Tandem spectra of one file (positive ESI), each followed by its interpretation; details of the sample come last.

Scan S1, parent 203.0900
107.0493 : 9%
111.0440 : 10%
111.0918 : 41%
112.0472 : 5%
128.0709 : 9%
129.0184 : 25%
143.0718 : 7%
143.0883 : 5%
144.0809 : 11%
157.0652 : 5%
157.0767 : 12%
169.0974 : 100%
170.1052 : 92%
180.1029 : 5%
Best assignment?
Fragments with one fitting formula: 128.0709 C6H10NO2+, 111.0918 C6H11N2+, 111.0440 C6H7O2+. Eluted at 3.9 min.

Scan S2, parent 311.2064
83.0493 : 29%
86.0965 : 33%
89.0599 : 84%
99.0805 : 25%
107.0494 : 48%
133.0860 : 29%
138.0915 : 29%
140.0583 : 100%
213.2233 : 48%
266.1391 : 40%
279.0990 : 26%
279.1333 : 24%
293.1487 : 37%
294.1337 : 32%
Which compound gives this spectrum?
Fragments with one fitting formula: 138.0915 C8H12NO+, 133.0860 C6H13O3+, 107.0494 C7H7O+, 99.0805 C6H11O+, 89.0599 C4H9O2+, 86.0965 C5H12N+, 83.0493 C5H7O+. Eluted at 3.9 min.

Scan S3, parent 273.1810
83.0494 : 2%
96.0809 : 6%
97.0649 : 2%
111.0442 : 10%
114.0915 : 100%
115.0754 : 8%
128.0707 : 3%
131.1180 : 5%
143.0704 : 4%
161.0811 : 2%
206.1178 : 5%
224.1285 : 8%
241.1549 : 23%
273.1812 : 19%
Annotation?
C13H25N2O4+; most likely C13H24N2O4 as [M+H]+. No structure assigned. Eluted at 3.9 min.
Candidates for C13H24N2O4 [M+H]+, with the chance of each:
- NC(=O)CCCCCNC(=O)CCCCCC(=O)O (in silico): 7%
- COC(=O)CCCCC(=O)NCCCCCC(N)=O (in silico): 5%
- something else: 88%
Peak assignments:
- 96.0809 C6H10N+
- 111.0442 C6H7O2+
- 114.0915 C6H12NO+
- 115.0754 C6H11O2+
- 131.1180 C6H15N2O+
- 206.1178 C12H16NO2+
- 224.1285 C12H18NO3+
- 241.1549 C12H21N2O3+
- 273.1812 C13H25N2O4+ precursor

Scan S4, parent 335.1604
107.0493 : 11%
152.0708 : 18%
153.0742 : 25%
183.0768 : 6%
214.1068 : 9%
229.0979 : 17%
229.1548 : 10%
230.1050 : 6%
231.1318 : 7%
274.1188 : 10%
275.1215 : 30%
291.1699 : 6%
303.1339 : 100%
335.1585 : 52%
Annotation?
Losses from the precursor: CH4O to 303.1339. Fragments with one fitting formula: 152.0708 C8H10NO2+, 107.0493 C7H7O+. Eluted at 3.9 min.

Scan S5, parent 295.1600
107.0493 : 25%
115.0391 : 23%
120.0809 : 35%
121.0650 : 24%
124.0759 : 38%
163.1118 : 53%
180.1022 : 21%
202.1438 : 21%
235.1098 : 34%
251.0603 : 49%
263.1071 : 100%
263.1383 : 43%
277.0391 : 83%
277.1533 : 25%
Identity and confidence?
Fragments with one fitting formula: 124.0759 C7H10NO+, 120.0809 C8H10N+. Eluted at 3.9 min.

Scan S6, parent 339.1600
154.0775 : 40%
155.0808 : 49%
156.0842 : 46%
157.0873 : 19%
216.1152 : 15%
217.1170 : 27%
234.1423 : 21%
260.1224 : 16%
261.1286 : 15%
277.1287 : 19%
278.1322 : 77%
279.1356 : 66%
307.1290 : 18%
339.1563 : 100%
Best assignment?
Not annotated. Eluted at 3.9 min.

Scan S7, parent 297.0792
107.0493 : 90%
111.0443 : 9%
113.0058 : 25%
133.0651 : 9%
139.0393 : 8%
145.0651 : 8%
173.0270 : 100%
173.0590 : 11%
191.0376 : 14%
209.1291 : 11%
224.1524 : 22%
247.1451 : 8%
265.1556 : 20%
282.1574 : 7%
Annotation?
Candidate ion formulas, none certain: C14H17O5S+ (59% of fragment height). The first would be C14H16O5S as [M+H]+. If C14H17O5S+: main product ions: 191.0376 C7H11O4S+, 173.0590 C11H9O2+, 173.0270 C7H9O3S+, 145.0651 C10H9O+, 139.0393 C7H7O3+, 133.0651 C9H9O+, 113.0058 C5H5OS+, 111.0443 C6H7O2+, 107.0493 C7H7O+. Eluted at 3.9 min.

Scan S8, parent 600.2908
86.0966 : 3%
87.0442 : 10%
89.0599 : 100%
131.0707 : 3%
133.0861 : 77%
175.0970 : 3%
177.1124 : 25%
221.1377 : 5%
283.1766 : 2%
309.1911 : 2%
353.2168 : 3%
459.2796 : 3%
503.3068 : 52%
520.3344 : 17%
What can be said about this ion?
Tentatively O=S(=O)(O)OCCOCCOCCOCCOCCOCCOCCOCCOCCOCCOCCO (C22H46O15S, [M+NH4]+). Eluted at 3.9 min.
Candidates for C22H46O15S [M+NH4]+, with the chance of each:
- O=S(=O)(O)OCCOCCOCCOCCOCCOCCOCCOCCOCCOCCOCCO: 67%
- something else: 33%
Peak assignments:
- 87.0442 C4H7O2+
- 89.0599 C4H9O2+
- 133.0861 C6H13O3+
- 177.1124 C8H17O4+
- 221.1377 C10H21O5+
- 503.3068 C22H47O12+

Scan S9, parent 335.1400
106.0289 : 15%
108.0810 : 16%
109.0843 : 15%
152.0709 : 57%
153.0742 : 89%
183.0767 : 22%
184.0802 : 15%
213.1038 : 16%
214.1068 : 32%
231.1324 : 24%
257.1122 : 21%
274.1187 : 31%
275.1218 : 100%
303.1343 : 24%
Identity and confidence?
Fragments with one fitting formula: 152.0709 C8H10NO2+, 108.0810 C7H10N+. Eluted at 3.9 min.

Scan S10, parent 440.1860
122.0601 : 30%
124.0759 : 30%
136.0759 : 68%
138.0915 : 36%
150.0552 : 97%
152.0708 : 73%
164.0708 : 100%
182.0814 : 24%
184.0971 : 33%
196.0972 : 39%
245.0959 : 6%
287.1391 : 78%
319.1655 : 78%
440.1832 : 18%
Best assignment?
C20H30N3O6S+; most likely C20H29N3O6S as [M+H]+. No structure assigned. Eluted at 3.9 min.
Peak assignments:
- 122.0601 C7H8NO+
- 124.0759 C7H10NO+
- 136.0759 C8H10NO+
- 138.0915 C8H12NO+
- 150.0552 C8H8NO2+
- 152.0708 C8H10NO2+
- 164.0708 C9H10NO2+
- 182.0814 C9H12NO3+
- 184.0971 C9H14NO3+
- 196.0972 C10H14NO3+
- 287.1391 C16H19N2O3+
- 319.1655 C17H23N2O4+
- 440.1832 C20H30N3O6S+ precursor

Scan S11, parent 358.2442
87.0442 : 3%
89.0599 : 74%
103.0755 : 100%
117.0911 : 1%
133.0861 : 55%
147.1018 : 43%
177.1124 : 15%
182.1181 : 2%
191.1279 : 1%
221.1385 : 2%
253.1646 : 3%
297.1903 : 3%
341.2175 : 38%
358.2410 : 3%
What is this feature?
Likely COCCOCCOCCOCCOCCOCCOCCO (C15H32O8, [M+NH4]+). Eluted at 4.0 min.
Candidates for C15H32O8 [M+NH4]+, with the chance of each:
- COCCOCCOCCOCCOCCOCCOCCO: 76%
- something else: 24%
Peak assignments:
- 89.0599 C4H9O2+
- 103.0755 C5H11O2+ (piece *CCOCCOC)
- 133.0861 C6H13O3+
- 147.1018 C7H15O3+ (piece *CCOCCOCCOC)
- 177.1124 C8H17O4+
- 341.2175 C15H33O8+
- 358.2410 C15H36NO8+ precursor

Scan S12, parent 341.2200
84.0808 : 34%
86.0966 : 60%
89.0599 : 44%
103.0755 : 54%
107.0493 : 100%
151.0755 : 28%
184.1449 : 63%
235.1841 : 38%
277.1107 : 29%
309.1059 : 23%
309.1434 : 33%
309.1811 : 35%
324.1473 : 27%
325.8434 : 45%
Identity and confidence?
Fragments with one fitting formula: 107.0493 C7H7O+, 103.0755 C5H11O2+, 89.0599 C4H9O2+, 86.0966 C5H12N+, 84.0808 C5H10N+. Eluted at 4.0 min.

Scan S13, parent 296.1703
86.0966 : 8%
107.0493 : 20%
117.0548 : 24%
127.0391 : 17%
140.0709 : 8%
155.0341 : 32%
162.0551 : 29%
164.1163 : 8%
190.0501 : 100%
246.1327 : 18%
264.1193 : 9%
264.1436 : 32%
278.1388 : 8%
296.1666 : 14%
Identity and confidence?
Tentative composition C12H26NO7+. This scan alone may not settle the call. Eluted at 4.0 min.
Peak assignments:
- 107.0493 C7H7O+
- 117.0548 C5H9O3+
- 127.0391 C6H7O3+
- 155.0341 C7H7O4+
- 162.0551 C9H8NO2+
- 264.1436 C11H22NO6+

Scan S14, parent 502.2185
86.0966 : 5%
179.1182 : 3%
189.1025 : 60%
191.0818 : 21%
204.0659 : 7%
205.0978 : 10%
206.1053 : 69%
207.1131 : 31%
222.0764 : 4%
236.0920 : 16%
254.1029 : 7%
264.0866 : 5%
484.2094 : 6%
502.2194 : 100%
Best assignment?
Candidate ion formulas, none certain: C25H32N3O8+ (100% of fragment height). The first would be C25H31N3O8 as [M+H]+. If C25H32N3O8+: peaks explained: 484.2094 C25H30N3O7+, 264.0866 C13H14NO5+, 254.1029 C12H16NO5+, 236.0920 C12H14NO4+, 222.0764 C11H12NO4+, 207.1131 C11H15N2O2+, 205.0978 C11H13N2O2+, 204.0659 C11H10NO3+, 191.0818 C10H11N2O2+, 189.1025 C11H13N2O+, 179.1182 C10H15N2O+, 86.0966 C5H12N+. Eluted at 4.0 min.

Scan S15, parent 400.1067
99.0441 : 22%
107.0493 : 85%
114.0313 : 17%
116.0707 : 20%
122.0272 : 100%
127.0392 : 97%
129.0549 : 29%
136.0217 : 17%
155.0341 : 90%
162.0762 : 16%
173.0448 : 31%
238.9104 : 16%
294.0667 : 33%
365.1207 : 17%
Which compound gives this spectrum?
Candidate ion formulas, none certain: C17H22NO8S+ (80% of fragment height). If C17H22NO8S+: assigned ions: 173.0448 C7H9O5+, 162.0762 C6H12NO4+, 155.0341 C7H7O4+, 129.0549 C6H9O3+, 127.0392 C6H7O3+, 107.0493 C7H7O+, 99.0441 C5H7O2+. Eluted at 4.0 min.

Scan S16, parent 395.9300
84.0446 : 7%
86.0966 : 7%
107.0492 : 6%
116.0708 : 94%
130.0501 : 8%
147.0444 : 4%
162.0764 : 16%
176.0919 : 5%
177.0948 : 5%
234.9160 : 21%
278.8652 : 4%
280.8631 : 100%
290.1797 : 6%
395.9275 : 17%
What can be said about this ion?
Fragments with one fitting formula: 162.0764 C6H12NO4+, 130.0501 C5H8NO3+, 116.0708 C5H10NO2+, 107.0492 C7H7O+, 86.0966 C5H12N+, 84.0446 C4H6NO+. Eluted at 4.0 min.

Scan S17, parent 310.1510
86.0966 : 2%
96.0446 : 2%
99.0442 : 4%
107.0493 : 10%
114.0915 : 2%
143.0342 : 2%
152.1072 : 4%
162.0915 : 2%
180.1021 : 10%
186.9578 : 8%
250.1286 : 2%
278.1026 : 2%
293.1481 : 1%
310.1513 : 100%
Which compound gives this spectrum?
Tentative composition C12H24NO8+. This scan alone may not settle the call. Eluted at 4.0 min.
Peak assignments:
- 99.0442 C5H7O2+
- 107.0493 C7H7O+
- 143.0342 C6H7O4+
- 152.1072 C9H14NO+
- 162.0915 C10H12NO+
- 180.1021 C10H14NO2+
- 250.1286 C10H20NO6+
- 310.1513 C12H24NO8+ precursor

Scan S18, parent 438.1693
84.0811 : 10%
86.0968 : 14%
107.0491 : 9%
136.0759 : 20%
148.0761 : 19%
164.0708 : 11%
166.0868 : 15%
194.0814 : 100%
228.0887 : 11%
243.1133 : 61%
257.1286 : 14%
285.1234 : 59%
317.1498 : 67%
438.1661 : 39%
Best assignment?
Candidate ion formulas, none certain: C20H28N3O6S+ (93% of fragment height). The first would be C20H27N3O6S as [M+H]+. If C20H28N3O6S+: main product ions: 317.1498 C17H21N2O4+, 285.1234 C16H17N2O3+, 257.1286 C15H17N2O2+, 243.1133 C14H15N2O2+, 194.0814 C10H12NO3+, 166.0868 C9H12NO2+, 164.0708 C9H10NO2+, 148.0761 C9H10NO+, 136.0759 C8H10NO+, 107.0491 C7H7O+, 86.0968 C5H12N+, 84.0811 C5H10N+. Eluted at 4.0 min.

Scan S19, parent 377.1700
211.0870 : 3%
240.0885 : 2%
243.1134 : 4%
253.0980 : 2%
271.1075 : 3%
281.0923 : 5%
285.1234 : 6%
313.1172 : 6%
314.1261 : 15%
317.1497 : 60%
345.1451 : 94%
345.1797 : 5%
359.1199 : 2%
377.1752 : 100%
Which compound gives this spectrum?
Losses from the precursor: CH4O to 345.1451, C2H4O2 to 317.1497. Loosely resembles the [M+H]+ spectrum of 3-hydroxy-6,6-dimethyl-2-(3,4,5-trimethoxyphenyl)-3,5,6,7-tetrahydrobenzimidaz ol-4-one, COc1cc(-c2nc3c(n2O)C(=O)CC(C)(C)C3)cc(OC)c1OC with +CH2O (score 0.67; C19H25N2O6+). Eluted at 4.0 min.

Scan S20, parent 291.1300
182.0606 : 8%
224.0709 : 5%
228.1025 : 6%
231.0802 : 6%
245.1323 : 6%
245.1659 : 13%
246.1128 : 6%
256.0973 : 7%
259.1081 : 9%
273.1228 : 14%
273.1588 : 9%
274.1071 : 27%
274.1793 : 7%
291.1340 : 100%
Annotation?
No annotation. Eluted at 4.0 min.

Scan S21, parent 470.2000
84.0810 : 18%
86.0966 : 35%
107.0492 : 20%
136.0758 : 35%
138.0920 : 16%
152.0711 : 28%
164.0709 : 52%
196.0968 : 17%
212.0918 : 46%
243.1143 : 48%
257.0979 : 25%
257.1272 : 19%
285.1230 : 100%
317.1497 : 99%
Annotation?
Fragments with one fitting formula: 152.0711 C8H10NO2+, 138.0920 C8H12NO+, 136.0758 C8H10NO+, 107.0492 C7H7O+, 86.0966 C5H12N+, 84.0810 C5H10N+. Eluted at 4.0 min.

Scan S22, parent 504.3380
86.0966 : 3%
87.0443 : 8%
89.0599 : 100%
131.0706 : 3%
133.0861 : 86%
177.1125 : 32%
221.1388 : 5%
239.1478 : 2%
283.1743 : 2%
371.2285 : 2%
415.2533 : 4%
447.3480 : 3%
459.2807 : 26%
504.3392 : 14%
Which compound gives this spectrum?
Tentatively CCOCCOCCOCCOCCOCCOCCOCCOCCOCCOCCO (C22H46O11, [M+NH4]+). Likely class: Organooxygen compounds. Eluted at 4.1 min.
Candidates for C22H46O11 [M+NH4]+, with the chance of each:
- CCOCCOCCOCCOCCOCCOCCOCCOCCOCCOCCO: 64%
- OCCOCCOCCOCCOCCCCOCCOCCOCCOCCOCCO: 3%
- something else: 33%
Peak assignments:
- 87.0443 C4H7O2+
- 89.0599 C4H9O2+
- 133.0861 C6H13O3+
- 177.1125 C8H17O4+
- 221.1388 C10H21O5+
- 459.2807 C20H43O11+
- 504.3392 C22H50NO11+ precursor

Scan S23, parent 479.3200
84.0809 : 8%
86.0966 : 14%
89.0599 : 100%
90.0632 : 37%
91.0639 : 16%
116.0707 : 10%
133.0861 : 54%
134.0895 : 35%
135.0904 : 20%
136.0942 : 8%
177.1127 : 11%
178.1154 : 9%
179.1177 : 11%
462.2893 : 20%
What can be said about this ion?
Fragments with one fitting formula: 133.0861 C6H13O3+, 116.0707 C5H10NO2+, 89.0599 C4H9O2+, 86.0966 C5H12N+, 84.0809 C5H10N+. Eluted at 4.1 min.

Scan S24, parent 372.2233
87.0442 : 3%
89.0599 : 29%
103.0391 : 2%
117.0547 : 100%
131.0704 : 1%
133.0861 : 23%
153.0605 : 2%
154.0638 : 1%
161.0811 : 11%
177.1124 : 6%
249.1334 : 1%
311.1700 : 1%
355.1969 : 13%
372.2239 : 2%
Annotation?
Likely COC(=O)COCCOCCOCCOCCOCCOCCO (C15H30O9, [M+NH4]+). Eluted at 4.1 min.
Candidates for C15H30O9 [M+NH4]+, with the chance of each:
- COC(=O)COCCOCCOCCOCCOCCOCCO: 73%
- O=C(O)CCOCCOCCOCCOCCOCCOCCO: 5%
- something else: 22%
Peak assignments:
- 89.0599 C4H9O2+ (piece *CCOCCO)
- 117.0547 C5H9O3+
- 133.0861 C6H13O3+ (piece *CCOCCOCCO)
- 161.0811 C7H13O4+
- 177.1124 C8H17O4+ (piece *CCOCCOCCOCCO)
- 355.1969 C15H31O9+
- 372.2239 C15H34NO9+ precursor

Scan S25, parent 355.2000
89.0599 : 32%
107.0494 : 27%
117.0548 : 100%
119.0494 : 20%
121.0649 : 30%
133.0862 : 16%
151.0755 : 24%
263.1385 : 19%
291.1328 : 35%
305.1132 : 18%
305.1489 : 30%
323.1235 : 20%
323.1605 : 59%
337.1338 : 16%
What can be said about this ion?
Fragments with one fitting formula: 133.0862 C6H13O3+, 121.0649 C8H9O+, 117.0548 C5H9O3+, 107.0494 C7H7O+, 89.0599 C4H9O2+. Eluted at 4.1 min.

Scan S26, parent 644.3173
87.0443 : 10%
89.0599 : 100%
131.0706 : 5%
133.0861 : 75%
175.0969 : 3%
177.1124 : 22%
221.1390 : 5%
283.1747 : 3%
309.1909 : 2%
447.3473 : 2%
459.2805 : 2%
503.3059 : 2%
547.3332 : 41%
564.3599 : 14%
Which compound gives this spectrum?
Tentatively O=S(=O)(O)OCCOCCOCCOCCOCCOCCOCCOCCOCCOCCOCCOCCO (C24H50O16S, [M+NH4]+). Eluted at 4.1 min.
Candidates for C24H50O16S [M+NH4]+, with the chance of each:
- O=S(=O)(O)OCCOCCOCCOCCOCCOCCOCCOCCOCCOCCOCCOCCO: 64%
- something else: 36%
Peak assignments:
- 87.0443 C4H7O2+
- 89.0599 C4H9O2+
- 131.0706 C6H11O3+
- 133.0861 C6H13O3+
- 177.1124 C8H17O4+
- 221.1390 C10H21O5+
- 547.3332 C24H51O13+

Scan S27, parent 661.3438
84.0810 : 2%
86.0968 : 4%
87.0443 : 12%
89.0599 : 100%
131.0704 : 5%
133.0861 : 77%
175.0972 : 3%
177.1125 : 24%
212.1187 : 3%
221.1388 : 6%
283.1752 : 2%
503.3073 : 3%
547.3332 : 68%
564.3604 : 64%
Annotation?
Tentative composition C24H57N2O16S+. This ion alone may not settle the call. Eluted at 4.1 min.
Peak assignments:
- 87.0443 C4H7O2+
- 89.0599 C4H9O2+
- 131.0704 C6H11O3+
- 133.0861 C6H13O3+
- 177.1125 C8H17O4+
- 221.1388 C10H21O5+

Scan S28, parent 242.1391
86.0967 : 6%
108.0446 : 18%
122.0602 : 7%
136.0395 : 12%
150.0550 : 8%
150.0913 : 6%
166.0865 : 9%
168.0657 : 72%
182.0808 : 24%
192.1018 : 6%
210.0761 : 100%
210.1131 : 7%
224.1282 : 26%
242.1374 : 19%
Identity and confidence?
Composition C12H20NO4+; not identified further. Eluted at 4.1 min.
Peak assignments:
- 86.0967 C5H12N+
- 108.0446 C6H6NO+
- 122.0602 C7H8NO+
- 150.0913 C9H12NO+
- 166.0865 C9H12NO2+
- 168.0657 C8H10NO3+
- 182.0808 C9H12NO3+
- 192.1018 C11H14NO2+
- 210.1131 C11H16NO3+
- 224.1282 C12H18NO3+
- 242.1374 C12H20NO4+ precursor

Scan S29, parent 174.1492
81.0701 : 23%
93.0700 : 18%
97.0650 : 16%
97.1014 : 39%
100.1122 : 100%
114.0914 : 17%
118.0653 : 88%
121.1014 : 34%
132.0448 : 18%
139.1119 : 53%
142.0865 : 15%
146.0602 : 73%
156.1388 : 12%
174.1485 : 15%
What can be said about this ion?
C9H20NO2+; most likely C9H19NO2 as [M+H]+. No structure assigned. This scan alone may not settle the call. Eluted at 4.1 min.
Peak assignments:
- 81.0701 C6H9+
- 93.0700 C7H9+
- 97.0650 C6H9O+
- 97.1014 C7H13+
- 100.1122 C6H14N+
- 114.0914 C6H12NO+
- 121.1014 C9H13+
- 139.1119 C9H15O+
- 156.1388 C9H18NO+
- 174.1485 C9H20NO2+ precursor

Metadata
Source given for the study: environmental samples
Mass spectrometer: Q Exactive
Study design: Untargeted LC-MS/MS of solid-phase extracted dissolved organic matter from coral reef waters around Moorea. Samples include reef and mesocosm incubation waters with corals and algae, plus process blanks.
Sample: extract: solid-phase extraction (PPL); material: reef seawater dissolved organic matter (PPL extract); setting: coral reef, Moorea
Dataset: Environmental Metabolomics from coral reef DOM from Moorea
